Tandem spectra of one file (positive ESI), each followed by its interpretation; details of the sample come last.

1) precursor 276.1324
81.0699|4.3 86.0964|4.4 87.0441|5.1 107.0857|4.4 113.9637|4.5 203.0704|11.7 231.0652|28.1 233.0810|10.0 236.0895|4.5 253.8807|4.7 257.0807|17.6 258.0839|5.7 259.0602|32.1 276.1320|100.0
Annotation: Small ions: 107.0857 C8H11+, 87.0441 C4H7O2+, 86.0964 C5H12N+, 81.0699 C6H9+. RT = 0.7 min

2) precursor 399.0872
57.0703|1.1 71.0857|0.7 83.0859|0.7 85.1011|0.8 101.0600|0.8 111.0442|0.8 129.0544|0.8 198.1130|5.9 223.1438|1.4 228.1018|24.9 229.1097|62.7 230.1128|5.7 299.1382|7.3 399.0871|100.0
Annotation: Tentative formulas, best first: C18H21Cl2N2O4+ (90% of fragment height). RT = 1.2 min

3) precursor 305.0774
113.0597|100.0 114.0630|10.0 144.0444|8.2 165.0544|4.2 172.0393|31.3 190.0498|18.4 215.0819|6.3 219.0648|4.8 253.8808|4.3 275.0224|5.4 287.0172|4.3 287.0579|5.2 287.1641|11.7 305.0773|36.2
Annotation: Likely formula C14H12N2O6 ([M+H]+, ion C14H13N2O6+). (p = 0.81). RT = 1.4 min.
Peaks: m/z 305.0773 precursor; m/z 219.0648 C12H11O4+ (C2H2N2O2 lost); m/z 215.0819 C12H11N2O2+ (C2H2O4 lost); m/z 190.0498 C10H8NO3+; m/z 172.0393 C10H6NO2+; m/z 165.0544 C9H9O3+; m/z 144.0444 C9H6NO+; m/z 113.0597 C6H9O2+

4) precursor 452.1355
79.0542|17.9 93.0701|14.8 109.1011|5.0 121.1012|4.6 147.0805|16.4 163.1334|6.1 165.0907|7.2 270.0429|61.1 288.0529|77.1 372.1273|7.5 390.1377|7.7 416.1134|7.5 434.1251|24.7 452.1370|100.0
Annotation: Precursor loses H2O to 434.1251. Small ions: 163.1334 C8H19O3+, 121.1012 C9H13+, 109.1011 C8H13+, 93.0701 C7H9+, 79.0542 C6H7+. RT = 1.4 min

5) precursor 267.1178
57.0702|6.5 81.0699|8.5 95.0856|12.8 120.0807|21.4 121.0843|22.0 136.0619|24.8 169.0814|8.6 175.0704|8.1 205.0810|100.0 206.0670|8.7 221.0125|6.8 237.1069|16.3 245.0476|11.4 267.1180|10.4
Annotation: Likely formula C8H16N6O3 ([M+Na]+, ion C8H16N6NaO3+). A better scan would help confirm this. (p = 0.73). RT = 1.5 min.
Peaks: m/z 267.1180 precursor; m/z 237.1069 C7H14N6NaO2+ (CH2O lost); m/z 205.0810 C6H10N6NaO+ (C2H6O2 lost); m/z 136.0619 C5H6N5+; m/z 57.0702 C4H9+
Ranked candidates for C8H16N6O3 [M+Na]+: COCN(COC)c1nc(N)nc(NCO)n1: 34%; COCNc1nc(NCO)nc(NCOC)n1: 7%; COCNc1nc(N)nc(N(CO)COC)n1: 4%; none of these: 55%

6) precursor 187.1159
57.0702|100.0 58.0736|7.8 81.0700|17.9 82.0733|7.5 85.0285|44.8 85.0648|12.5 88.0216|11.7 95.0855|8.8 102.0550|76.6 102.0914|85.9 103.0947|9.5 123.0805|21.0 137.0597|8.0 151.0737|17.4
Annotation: Likely formula C9H15NO3 ([M+H]+, ion C9H16NO3+). The selected precursor is its M+1 isotope peak. (p = 0.77). RT = 2.1 min

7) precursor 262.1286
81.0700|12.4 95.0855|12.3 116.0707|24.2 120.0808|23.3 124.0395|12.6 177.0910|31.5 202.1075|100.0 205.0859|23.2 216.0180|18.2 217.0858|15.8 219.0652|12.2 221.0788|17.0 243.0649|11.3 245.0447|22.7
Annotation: Likely formula C11H19NO6 ([M+H]+, ion C11H20NO6+). (p = 0.89). RT = 2.4 min.
Peaks: m/z 202.1075 C9H16NO4+ (C2H4O2 lost); m/z 124.0395 C6H6NO2+; m/z 120.0808 C8H10N+; m/z 116.0707 C5H10NO2+; m/z 95.0855 C7H11+; m/z 81.0700 C6H9+
Ranked candidates for C11H19NO6 [M+H]+: CC(=O)OCC(C)(C)C(O)C(=O)NCCC(=O)O (in silico): 13%; CC(=O)OC(=O)CCNC(=O)C(O)C(C)(C)CO: 6%; none of these: 81%

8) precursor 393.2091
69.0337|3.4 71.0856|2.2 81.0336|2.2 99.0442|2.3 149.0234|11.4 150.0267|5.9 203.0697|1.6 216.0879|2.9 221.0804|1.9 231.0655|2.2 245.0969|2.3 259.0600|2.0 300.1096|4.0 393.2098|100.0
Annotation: [M+Na]+ of C16H34O9; best candidate, uncertain: Octaethylene glycol, OCCOCCOCCOCCOCCOCCOCCOCCO. Another ion of the same compound would help confirm this. (p = 0.67). RT = 2.7 min.
Peaks: m/z 393.2098 precursor; m/z 149.0234 C8H5O3+; m/z 99.0442 C5H7O2+; m/z 81.0336 C5H5O+; m/z 71.0856 C5H11+; m/z 69.0337 C4H5O+

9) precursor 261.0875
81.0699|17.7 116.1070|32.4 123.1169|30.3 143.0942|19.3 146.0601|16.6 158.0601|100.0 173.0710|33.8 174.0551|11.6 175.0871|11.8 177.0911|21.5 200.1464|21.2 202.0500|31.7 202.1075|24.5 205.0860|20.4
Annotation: Likely formula C13H12N2O4 ([M+H]+, ion C13H13N2O4+). (p = 0.83). RT = 2.7 min.
Peaks: m/z 205.0860 C12H13O3+ (CN2O lost); m/z 202.0500 C11H8NO3+ (C2H5NO lost); m/z 177.0911 C11H13O2+ (C2N2O2 lost); m/z 175.0871 C10H11N2O+ (C3H2O3 lost); m/z 174.0551 C10H8NO2+ (C3H5NO2 lost); m/z 173.0710 C10H9N2O+ (C3H4O3 lost); m/z 158.0601 C10H8NO+; m/z 146.0601 C9H8NO+; m/z 81.0699 C6H9+

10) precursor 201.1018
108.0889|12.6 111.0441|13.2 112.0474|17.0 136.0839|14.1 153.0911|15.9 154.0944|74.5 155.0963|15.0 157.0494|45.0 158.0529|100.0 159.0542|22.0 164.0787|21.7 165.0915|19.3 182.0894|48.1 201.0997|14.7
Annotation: Unassigned. RT = 2.9 min

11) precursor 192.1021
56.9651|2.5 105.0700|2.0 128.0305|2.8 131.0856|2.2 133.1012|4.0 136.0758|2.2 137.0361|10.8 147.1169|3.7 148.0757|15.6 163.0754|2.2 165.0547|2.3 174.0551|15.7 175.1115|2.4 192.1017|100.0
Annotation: Tentative composition C11H14NO2+. RT = 3.0 min

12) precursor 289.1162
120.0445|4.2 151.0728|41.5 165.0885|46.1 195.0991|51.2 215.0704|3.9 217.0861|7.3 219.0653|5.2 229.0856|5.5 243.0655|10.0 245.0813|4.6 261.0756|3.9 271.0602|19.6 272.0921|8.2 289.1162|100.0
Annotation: Tentative composition C13H18N2NaO4+. Another ion of the same compound would help confirm this. (p = 0.85). RT = 3.1 min.
Peaks: m/z 289.1162 precursor; m/z 219.0653 C12H11O4+ (CH7N2Na lost); m/z 217.0861 C13H13O3+ (H5N2NaO lost); m/z 215.0704 C13H11O3+ (H7N2NaO lost); m/z 195.0991 C9H16NaO3+ (C4H2N2O lost); m/z 165.0885 C8H14NaO2+; m/z 151.0728 C7H12NaO2+; m/z 120.0445 C7H6NO+

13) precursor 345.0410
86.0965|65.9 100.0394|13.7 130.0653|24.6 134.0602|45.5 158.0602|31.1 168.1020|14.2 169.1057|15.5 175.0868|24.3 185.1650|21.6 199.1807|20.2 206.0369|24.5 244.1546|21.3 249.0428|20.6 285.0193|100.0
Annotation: Tentative composition C14H15Cl2N2O4+. (p = 0.63). RT = 3.1 min.
Peaks: m/z 285.0193 C12H11Cl2N2O2+ (C2H4O2 lost); m/z 249.0428 C12H10ClN2O2+ (C2H5ClO2 lost); m/z 206.0369 C11H9ClNO+; m/z 175.0868 C10H11N2O+; m/z 168.1020 C9H14NO2+; m/z 158.0602 C10H8NO+; m/z 134.0602 C8H8NO+; m/z 130.0653 C9H8N+; m/z 100.0394 C4H6NO2+; m/z 86.0965 C5H12N+

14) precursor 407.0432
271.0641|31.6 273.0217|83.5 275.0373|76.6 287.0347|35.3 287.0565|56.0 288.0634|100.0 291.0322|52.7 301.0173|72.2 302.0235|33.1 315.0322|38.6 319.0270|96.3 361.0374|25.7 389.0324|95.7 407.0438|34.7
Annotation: Tentative composition C18H15O9S+. (p = 0.77). RT = 3.2 min.
Peaks: m/z 407.0438 precursor; m/z 389.0324 C18H13O8S+ (H2O lost); m/z 361.0374 C17H13O7S+ (CH2O2 lost); m/z 319.0270 C15H11O6S+ (C3H4O3 lost); m/z 315.0322 C16H11O5S+ (C2H4O4 lost); m/z 301.0173 C15H9O5S+; m/z 291.0322 C14H11O5S+; m/z 288.0634 C15H12O6+•; m/z 275.0373 C14H11O4S+; m/z 273.0217 C14H9O4S+

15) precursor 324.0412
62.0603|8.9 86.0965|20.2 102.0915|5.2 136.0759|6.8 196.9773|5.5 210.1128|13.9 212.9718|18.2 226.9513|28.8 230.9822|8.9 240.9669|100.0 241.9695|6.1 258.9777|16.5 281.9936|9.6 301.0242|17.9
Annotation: Small ions: 102.0915 C5H12NO+, 86.0965 C5H12N+, 62.0603 C2H8NO+. RT = 3.4 min

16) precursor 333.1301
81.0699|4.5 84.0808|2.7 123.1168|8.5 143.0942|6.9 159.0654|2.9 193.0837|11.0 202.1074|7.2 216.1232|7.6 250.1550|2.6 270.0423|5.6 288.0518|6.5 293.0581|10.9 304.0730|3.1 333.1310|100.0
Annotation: Small ions: 159.0654 C7H11O4+, 123.1168 C9H15+, 84.0808 C5H10N+, 81.0699 C6H9+. RT = 3.4 min

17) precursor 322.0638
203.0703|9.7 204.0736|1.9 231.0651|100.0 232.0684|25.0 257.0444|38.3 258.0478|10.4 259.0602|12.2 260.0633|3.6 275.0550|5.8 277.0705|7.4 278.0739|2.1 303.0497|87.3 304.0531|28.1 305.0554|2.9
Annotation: Probably not a sample metabolite as such: calcium adduct ion, CaC10H20NO6S+. (p = 0.53). RT = 3.5 min

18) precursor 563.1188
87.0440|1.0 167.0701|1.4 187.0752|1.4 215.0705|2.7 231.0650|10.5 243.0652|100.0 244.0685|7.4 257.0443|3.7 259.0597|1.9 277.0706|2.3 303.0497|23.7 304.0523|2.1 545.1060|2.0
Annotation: Tentative formulas, best first: C30H19N4O8+ (96% of fragment height). RT = 3.5 min

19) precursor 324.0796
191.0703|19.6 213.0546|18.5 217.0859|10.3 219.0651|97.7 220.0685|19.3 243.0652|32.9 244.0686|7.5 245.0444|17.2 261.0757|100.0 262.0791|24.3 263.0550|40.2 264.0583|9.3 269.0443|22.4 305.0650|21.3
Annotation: Likely formula C15H14O8 ([M+H]+, ion C15H15O8+). The selected precursor is its M+1 isotope peak. (p = 0.78). RT = 3.6 min

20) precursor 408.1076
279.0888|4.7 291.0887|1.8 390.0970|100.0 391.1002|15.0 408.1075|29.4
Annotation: Tentative composition C22H18NO7+. (p = 0.68). RT = 3.6 min.
Peaks: m/z 408.1075 precursor; m/z 390.0970 C22H16NO6+ (H2O lost)

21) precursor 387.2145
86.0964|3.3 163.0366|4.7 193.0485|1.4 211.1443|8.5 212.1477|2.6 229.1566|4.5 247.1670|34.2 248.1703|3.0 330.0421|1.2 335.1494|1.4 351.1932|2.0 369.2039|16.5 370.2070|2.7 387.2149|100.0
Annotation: Likely formula C21H32O5 ([M+Na]+, ion C21H32NaO5+). Likely class: Prenol lipids. (p = 0.86). RT = 3.7 min.
Peaks: m/z 387.2149 precursor; m/z 369.2039 C21H30NaO4+ (H2O lost); m/z 247.1670 C14H24NaO2+; m/z 229.1566 C14H22NaO+; m/z 163.0366 C7H8NaO3+

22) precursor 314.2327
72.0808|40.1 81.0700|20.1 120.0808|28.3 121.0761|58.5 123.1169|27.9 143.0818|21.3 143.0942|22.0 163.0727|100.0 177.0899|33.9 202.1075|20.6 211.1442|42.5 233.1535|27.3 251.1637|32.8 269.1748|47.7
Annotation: Tentative composition C17H32NO4+. RT = 3.8 min

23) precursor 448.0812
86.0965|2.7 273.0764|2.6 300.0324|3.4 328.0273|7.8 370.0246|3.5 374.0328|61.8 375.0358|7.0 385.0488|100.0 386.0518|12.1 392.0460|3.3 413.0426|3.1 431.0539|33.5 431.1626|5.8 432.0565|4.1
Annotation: Tentative composition C19H18N3O8S+. Another ion of the same compound would help confirm this. (p = 0.80). RT = 3.8 min.
Peaks: m/z 431.0539 C19H15N2O8S+ (NH3 lost); m/z 385.0488 C18H13N2O6S+ (CH5NO2 lost); m/z 374.0328 C17H12NO7S+ (C2H6N2O lost); m/z 328.0273 C16H10NO5S+

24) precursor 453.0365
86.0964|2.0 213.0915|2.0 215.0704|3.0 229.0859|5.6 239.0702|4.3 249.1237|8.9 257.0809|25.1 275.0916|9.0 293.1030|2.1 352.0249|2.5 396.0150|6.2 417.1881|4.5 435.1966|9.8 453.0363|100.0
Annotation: Likely formula C19H14N2O8S ([M+Na]+, ion C19H14N2NaO8S+). Another ion of the same compound would help confirm this. (p = 0.72). RT = 3.8 min.
Peaks: m/z 453.0363 precursor; m/z 396.0150 C17H11NNaO7S+ (C2H3NO lost); m/z 352.0249 C16H11NNaO5S+; m/z 275.0916 C16H14NNaO2+•; m/z 257.0809 C15H13O4+; m/z 239.0702 C15H11O3+; m/z 215.0704 C13H11O3+

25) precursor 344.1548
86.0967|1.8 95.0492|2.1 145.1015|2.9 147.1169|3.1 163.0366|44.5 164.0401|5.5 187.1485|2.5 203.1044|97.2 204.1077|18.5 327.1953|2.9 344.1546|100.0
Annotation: Likely formula C18H24O5 ([M+Na]+, ion C18H24NaO5+). The selected precursor is its M+1 isotope peak. (p = 0.74). RT = 3.9 min

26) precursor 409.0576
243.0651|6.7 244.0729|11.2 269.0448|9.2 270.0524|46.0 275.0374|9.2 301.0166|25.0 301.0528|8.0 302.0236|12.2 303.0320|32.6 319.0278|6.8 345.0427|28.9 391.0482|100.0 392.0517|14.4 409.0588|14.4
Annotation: Precursor loses H2O to 391.0482, CH2O2 + H2O to 345.0427. Tentative formulas, best first: C18H17O9S+ (89% of fragment height). RT = 4.0 min

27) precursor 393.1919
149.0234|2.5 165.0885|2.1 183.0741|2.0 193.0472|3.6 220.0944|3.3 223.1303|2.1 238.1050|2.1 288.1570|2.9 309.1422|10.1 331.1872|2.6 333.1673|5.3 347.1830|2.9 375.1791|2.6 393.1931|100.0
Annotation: Tentative composition C21H29O7+. A better scan would help confirm this. RT = 4.1 min

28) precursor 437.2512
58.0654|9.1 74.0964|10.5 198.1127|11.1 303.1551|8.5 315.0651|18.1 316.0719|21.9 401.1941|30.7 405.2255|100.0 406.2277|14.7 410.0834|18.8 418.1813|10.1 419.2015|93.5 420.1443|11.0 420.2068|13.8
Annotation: Precursor loses CH4O to 405.2255. Small ions: 74.0964 C4H12N+, 58.0654 C3H8N+. RT = 4.1 min

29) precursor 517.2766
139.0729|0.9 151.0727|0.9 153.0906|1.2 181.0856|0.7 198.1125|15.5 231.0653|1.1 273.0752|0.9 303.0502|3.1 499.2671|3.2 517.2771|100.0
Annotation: Tentative composition C27H42NaO8+. RT = 4.2 min

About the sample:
Organism: Alternaria
MS platform: Q Exactive
Run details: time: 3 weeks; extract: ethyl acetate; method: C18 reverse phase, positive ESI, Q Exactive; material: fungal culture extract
Study: Chemical and Genetic Fungal Diversity
